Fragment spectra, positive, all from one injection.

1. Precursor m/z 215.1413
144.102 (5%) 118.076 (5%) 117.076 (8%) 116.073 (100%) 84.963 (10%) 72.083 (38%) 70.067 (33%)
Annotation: Ion formula C10H19N2O3+; adduct and structure open. A better scan would help confirm this. Some main peaks are unassigned, so the spectrum may be mixed. tR 0.4 min.

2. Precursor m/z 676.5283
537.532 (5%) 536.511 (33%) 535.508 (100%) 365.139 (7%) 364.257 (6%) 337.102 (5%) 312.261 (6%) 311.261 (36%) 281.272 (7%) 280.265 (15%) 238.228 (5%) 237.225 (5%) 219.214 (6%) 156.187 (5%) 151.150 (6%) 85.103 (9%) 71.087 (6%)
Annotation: Tentatively the lipid PE O-32:1 (C37H74NO7P, [M+H]+). Estimated probability 0.53. tR 9.7 min.
Annotated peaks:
- 535.508 C35H67O3+
- 311.261 C19H35O3+
- 280.265 C18H34NO+
- 151.150 C11H19+
- 85.103 C6H13+
- 71.087 C5H11+

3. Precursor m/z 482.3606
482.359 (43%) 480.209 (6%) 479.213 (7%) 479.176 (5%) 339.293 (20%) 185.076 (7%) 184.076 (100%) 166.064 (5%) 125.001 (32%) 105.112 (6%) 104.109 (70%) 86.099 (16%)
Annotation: Ion formula C24H53NO6P+; adduct and structure open. A better scan would help confirm this. tR 6.7 min.

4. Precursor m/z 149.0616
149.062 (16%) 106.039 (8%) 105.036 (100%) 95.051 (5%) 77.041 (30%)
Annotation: Candidate ion formulas, none certain: C6H13O2S+, score 0.09. tR 3.8 min.

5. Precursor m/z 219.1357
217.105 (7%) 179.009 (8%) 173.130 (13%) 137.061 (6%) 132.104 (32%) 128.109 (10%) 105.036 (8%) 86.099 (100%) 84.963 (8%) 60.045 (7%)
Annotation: Ion formula C9H19N2O4+; adduct and structure open. A better scan would help confirm this. Some main peaks are unassigned, so the spectrum may be mixed. tR 0.6 min.

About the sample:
Organism: Homo sapiens
Acquired on: maXis
Clinical group: pregnant
Treatment: after probiotic supplement
Method: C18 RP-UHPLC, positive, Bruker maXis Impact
Material: vaginal swab
Title: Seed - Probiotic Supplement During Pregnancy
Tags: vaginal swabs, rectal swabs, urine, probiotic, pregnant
